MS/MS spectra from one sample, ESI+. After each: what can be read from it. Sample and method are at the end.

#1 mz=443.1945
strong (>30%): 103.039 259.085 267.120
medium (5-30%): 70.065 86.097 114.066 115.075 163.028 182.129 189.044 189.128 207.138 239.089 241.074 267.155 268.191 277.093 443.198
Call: By mass alone: 115.075 C6H11O2+, 103.039 C4H7O3+, 86.097 C5H12N+, 70.065 C4H8N+. Possible markers: 86.097 (leucine or isoleucine immonium). No confident formula. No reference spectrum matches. RT = 151 s

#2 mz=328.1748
strong (>30%): 84.081 [C5H10N+] 85.028 [C4H5O2+] 121.101 [C9H13+] 127.123 328.175 [C16H26NO6+ precursor]
medium (5-30%): 60.081 [C3H10N+] 79.054 [C6H7+] 85.084 93.070 [C7H9+] 103.039 [C4H7O3+] 107.085 [C8H11+] 121.065 [C8H9O+] 128.126 149.060 [C9H9O2+] 167.106 [C10H15O2+] 223.096 [C12H15O4+] 251.128 [C14H19O4+ (C2H7NO2 lost)] 269.102 [C13H17O6+ (C3H9N lost)]
Call: Ion C16H26NO6+, likely [M+H]+ of C16H25NO6; structure open. Class: Fatty Acyls. RT = 147 s

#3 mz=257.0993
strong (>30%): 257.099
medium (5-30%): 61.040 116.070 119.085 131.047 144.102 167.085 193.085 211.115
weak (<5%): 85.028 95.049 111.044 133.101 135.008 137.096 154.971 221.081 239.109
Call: By mass alone: 133.101 C10H13+, 119.085 C9H11+, 116.070 C5H10NO2+, 95.049 C6H7O+, 85.028 C4H5O2+. No confident formula. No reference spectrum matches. RT = 121 s

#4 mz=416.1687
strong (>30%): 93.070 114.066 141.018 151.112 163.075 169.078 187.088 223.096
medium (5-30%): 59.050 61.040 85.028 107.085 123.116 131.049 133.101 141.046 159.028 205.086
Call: By mass alone: 151.112 C10H15O+, 133.101 C10H13+, 123.116 C9H15+, 114.066 C4H8N3O+, 107.085 C8H11+, 93.070 C7H9+, 85.028 C4H5O2+, 59.050 C3H7O+. No confident formula. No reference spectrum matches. RT = 137 s

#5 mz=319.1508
strong (>30%): 85.028 [C4H5O2+] 86.096 [C5H12N+] 188.071 [C11H10NO2+] 277.129 [C12H21O7+ (CH2N2 lost)] 302.124 [C13H20NO7+ (NH3 lost)] 319.151 [C13H23N2O7+ precursor]
medium (5-30%): 61.040 135.080 [C9H11O+] 159.080 [C11H11O+] 163.075 [C10H11O2+] 177.090 [C11H13O2+] 181.086 [C10H13O3+] 187.075 [C12H11O2+] 205.084 223.097 [C12H15O4+ (CH8N2O3 lost)] 241.107 [C12H17O5+ (CH6N2O2 lost)] 259.119 274.118
Call: Ion formula probably C13H23N2O7+. This spectrum alone may not be enough to confirm it. RT = 122 s

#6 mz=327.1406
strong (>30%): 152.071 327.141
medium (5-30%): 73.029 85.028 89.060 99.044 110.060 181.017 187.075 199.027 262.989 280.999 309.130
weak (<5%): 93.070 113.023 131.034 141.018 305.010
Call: Ion formula probably C14H24NaO7+. This spectrum alone may not be enough to confirm it. Some main peaks are unassigned, so the spectrum may be mixed. RT = 128 s

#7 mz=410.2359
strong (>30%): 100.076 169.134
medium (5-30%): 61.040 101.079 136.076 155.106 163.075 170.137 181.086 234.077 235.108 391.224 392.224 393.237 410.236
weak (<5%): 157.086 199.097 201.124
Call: By mass alone: 169.134 C9H17N2O+, 136.076 C8H10NO+, 100.076 C5H10NO+. No confident formula. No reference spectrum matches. RT = 119 s

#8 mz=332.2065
strong (>30%): 83.085 [C6H11+] 86.096 124.076 149.060 [C9H9O2+] 175.098 217.038 273.065 291.075
medium (5-30%): 61.040 85.028 [C4H5O2+] 93.070 [C7H9+] 111.080 [C7H11O+] 141.018 [C6H5O4+] 157.086 [C8H13O3+] 169.105 203.059 227.071 332.208 [C16H30NO6+ precursor]
Call: Ion formula probably C16H30NO6+. This spectrum alone may not be enough to confirm it. RT = 119 s

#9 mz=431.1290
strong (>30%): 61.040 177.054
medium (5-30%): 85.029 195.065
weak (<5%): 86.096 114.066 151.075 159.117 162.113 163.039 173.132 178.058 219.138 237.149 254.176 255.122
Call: Ranked ion formulas (unconfirmed): C17H23N2O11+ 0.77. The first would be C17H22N2O11 as [M+H]+. Assuming C17H23N2O11+: main product ions: 255.122 C13H19O5+, 219.138 C14H19O2+, 195.065 C10H11O4+, 177.054 C10H9O3+, 85.029 C4H5O2+. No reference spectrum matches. RT = 144 s

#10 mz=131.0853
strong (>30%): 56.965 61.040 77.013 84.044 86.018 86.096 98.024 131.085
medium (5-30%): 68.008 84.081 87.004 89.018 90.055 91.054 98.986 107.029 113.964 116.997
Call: By mass alone: 91.054 C7H7+. Possible markers: 91.054 (benzyl or tropylium). No confident formula. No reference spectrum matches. RT = 149 s

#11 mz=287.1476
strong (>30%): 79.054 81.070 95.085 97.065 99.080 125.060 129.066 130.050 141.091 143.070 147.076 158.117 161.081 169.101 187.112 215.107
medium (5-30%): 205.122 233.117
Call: Mass differences fit 3 H2O to 233.117, C6H10O4 to 141.091. By mass alone: 169.101 C13H13+, 158.117 C8H16NO2+, 143.070 C7H11O3+, 129.066 C5H9N2O2+, 125.060 C7H9O2+, 99.080 C6H11O+, 97.065 C6H9O+, 95.085 C7H11+, 81.070 C6H9+, 79.054 C6H7+. No confident formula. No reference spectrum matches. RT = 129 s

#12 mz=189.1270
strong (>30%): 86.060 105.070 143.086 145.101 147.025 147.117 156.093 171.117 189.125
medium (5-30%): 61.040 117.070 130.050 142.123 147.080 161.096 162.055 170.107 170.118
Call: Mass differences fit H2O to 171.117, C2H4 to 161.096, C2H2O to 147.117, C2H6O to 143.086. By mass alone: 171.117 C13H15+, 147.117 C11H15+, 145.101 C11H13+, 143.086 C11H11+, 117.070 C9H9+, 105.070 C8H9+. No confident formula. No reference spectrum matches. RT = 133 s

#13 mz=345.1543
strong (>30%): 93.070 [C7H9+]
medium (5-30%): 59.050 [C3H7O+] 75.044 [C3H7O2+] 81.070 [C6H9+] 85.028 [C4H5O2+] 95.085 [C7H11+] 107.085 [C8H11+] 123.117 [C9H15+] 135.117 [C10H15+] 141.018 [C6H5O4+] 151.112 [C10H15O+] 183.101 [C10H15O3+] 201.123
weak (<5%): 86.096 105.070 116.071 133.101 [C10H13+] 187.108
Call: Ion formula probably C16H25O8+. RT = 135 s

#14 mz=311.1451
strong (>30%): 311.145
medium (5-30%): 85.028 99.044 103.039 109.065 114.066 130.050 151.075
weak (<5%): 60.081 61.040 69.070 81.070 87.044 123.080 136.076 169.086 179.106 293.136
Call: By mass alone: 130.050 C5H8NO3+, 114.066 C4H8N3O+, 103.039 C4H7O3+, 99.044 C5H7O2+, 87.044 C4H7O2+, 85.028 C4H5O2+, 81.070 C6H9+, 69.070 C5H9+, 60.081 C3H10N+. Possible markers: 85.028 (the acylcarnitine marker). Ranked ion formulas (unconfirmed): C12H19N6O4+ 0.43. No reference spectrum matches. RT = 132 s

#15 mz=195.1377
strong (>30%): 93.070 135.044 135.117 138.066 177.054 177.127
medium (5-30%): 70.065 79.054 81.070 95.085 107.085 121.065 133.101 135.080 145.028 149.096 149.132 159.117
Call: Mass differences fit H2O to 177.127, 2 H2O to 159.117, CH2O2 to 149.132, C2H4O2 to 135.117. By mass alone: 149.132 C11H17+, 149.096 C10H13O+, 138.066 C6H8N3O+, 135.117 C10H15+, 135.080 C9H11O+, 133.101 C10H13+, 121.065 C8H9O+, 107.085 C8H11+, 95.085 C7H11+, 93.070 C7H9+, 81.070 C6H9+, 79.054 C6H7+. No confident formula. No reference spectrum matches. RT = 133 s

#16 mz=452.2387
strong (>30%): 392.218 [C20H30N3O5+ (C2H4O2 lost)] 452.239 [C22H34N3O7+ precursor]
medium (5-30%): 110.071 [C5H8N3+] 114.066 [C4H8N3O+] 156.077 [C6H10N3O2+] 205.122 [C13H17O2+] 221.154 [C14H21O2+] 223.132 [C13H19O3+] 241.144 [C13H21O4+] 277.143 [C16H21O4+] 331.129 374.207 [C20H28N3O4+ (C2H6O3 lost)] 393.219
weak (<5%): 135.080 [C9H11O+] 167.107 [C10H15O2+] 177.127 [C12H17O+] 187.111 [C13H15O+] 332.134
Call: Ion formula probably C22H34N3O7+. RT = 154 s

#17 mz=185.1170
strong (>30%): 81.070 [C6H9+] 107.085 [C8H11+ (C2H6O3 lost)] 109.065 [C7H9O+ (C3H8O2 lost)] 121.101 [C9H13+ (CH2O2 + H2O lost)] 126.091 149.096 [C10H13O+ (2 H2O lost)] 168.102
medium (5-30%): 57.034 [C3H5O+] 71.049 [C4H7O+] 79.054 [C6H7+] 84.960 93.070 [C7H9+ (C3H8O3 lost)] 105.070 [C8H9+ (C2H8O3 lost)] 123.080 [C8H11O+ (C2H6O2 lost)] 125.096 [C8H13O+ (C2H4O2 lost)] 125.107 131.085 [C10H11+ (3 H2O lost)] 167.106 [C10H15O2+ (H2O lost)]
Call: Ion C10H17O3+, likely [M+H]+ of C10H16O3; structure open. RT = 135 s

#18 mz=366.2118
strong (>30%): 81.070 [C6H9+] 137.132 [C10H17+]
medium (5-30%): 95.085 [C7H11+] 137.096 [C9H13O+] 138.136 141.018 [C6H5O4+] 155.107 [C9H15O2+] 155.143 [C10H19O+]
weak (<5%): 82.073 93.070 100.076 119.085 159.029
Call: Ion C16H32NO8+, likely [M+NH4]+ of C16H28O8; structure open. RT = 129 s

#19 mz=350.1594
strong (>30%): 85.028 [C4H5O2+] 174.055 [C10H8NO2+] 189.054 [C11H9O3+] 207.065 [C11H11O4+] 350.159 [C18H24NO6+ precursor]
medium (5-30%): 60.081 [C3H10N+] 143.049 [C10H7O+] 144.102 [C7H14NO2+] 145.065 [C10H9O+] 146.060 [C9H8NO+] 161.060 [C10H9O2+] 171.044 [C11H7O2+] 291.085 [C15H15O6+ (C3H9N lost)]
weak (<5%): 117.070 [C9H9+] 130.086 208.069 314.065 332.075
Call: Ion C18H24NO6+, likely [M+H]+ of C18H23NO6; structure open. RT = 145 s

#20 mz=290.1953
strong (>30%): 85.028 [C4H5O2+] 109.065 [C7H9O+] 113.060 [C6H9O2+] 135.080 [C9H11O+] 162.022 209.117 [C12H17O3+ (C2H11NO2 lost)] 227.128 [C12H19O4+ (C2H9NO lost)] 245.095
medium (5-30%): 61.040 71.049 [C4H7O+] 81.070 [C6H9+] 93.070 [C7H9+] 101.042 116.017 130.050 [C5H8NO3+] 141.055 [C7H9O3+] 163.075 191.107 [C12H15O2+ (C2H13NO3 lost)]
Call: Ion formula probably C14H28NO5+. A better scan would help confirm this. RT = 145 s

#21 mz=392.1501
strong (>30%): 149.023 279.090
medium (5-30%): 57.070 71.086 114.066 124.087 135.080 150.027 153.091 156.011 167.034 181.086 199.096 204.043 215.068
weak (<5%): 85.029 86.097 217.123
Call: By mass alone: 135.080 C9H11O+, 71.086 C5H11+, 57.070 C4H9+. No confident formula. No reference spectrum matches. RT = 139 s

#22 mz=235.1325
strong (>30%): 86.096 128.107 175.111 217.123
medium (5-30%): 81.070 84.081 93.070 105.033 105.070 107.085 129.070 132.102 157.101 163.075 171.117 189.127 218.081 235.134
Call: Mass differences fit H2O to 217.123, CH2O2 to 189.127, C2H4O2 to 175.111, CH2O2 + H2O to 171.117. By mass alone: 171.117 C13H15+, 157.101 C12H13+, 129.070 C10H9+, 107.085 C8H11+, 105.070 C8H9+, 93.070 C7H9+, 86.096 C5H12N+, 84.081 C5H10N+, 81.070 C6H9+. Possible markers: 86.096 (leucine or isoleucine immonium), 84.081 (lysine or pipecolate immonium). No confident formula. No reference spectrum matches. RT = 125 s

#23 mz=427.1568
strong (>30%): 150.077 [C6H8N5+]
medium (5-30%): 251.125 [C10H15N6O2+] 295.114
weak (<5%): 151.082
Call: Tentatively CC(O)C(NC(=O)N(C)c1ncnc2c1ncn2C1OC(CO)C(O)C1O)C(=O)O (C16H22N6O8, [M+H]+). RT = 141 s.
Structure candidates for C16H22N6O8 [M+H]+, most likely first: CC(O)C(NC(=O)N(C)c1ncnc2c1ncn2C1OC(CO)C(O)C1O)C(=O)O (51%); CN(C(=O)NC1OCC(O)C1O)c1ncnc2c1ncn2C1OC(CO)C(O)C1O (3%); none of these (46%)

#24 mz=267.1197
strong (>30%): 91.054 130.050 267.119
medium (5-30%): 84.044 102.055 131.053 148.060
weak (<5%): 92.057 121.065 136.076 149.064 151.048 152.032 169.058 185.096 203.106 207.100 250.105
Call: Ion formula C12H20NaO5+; adduct and structure open. This ion alone may not settle the call. Some main peaks are unassigned, so the spectrum may be mixed. RT = 138 s

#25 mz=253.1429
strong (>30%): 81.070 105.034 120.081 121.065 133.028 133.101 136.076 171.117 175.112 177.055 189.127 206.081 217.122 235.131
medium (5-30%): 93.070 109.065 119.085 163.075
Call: Mass differences fit 2 H2O to 217.122, CH2O2 + H2O to 189.127. By mass alone: 133.101 C10H13+, 121.065 C8H9O+, 120.081 C8H10N+, 119.085 C9H11+, 109.065 C7H9O+, 93.070 C7H9+, 81.070 C6H9+. Possible markers: 120.081 (phenylalanine immonium). No confident formula. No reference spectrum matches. RT = 149 s

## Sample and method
Organism: Homo sapiens
Acquired on: Q Exactive
Material: urine
Method: C18 RP-UHPLC, positive mode, Q Exactive
Dataset: IIN - Seed Urine Data
Repository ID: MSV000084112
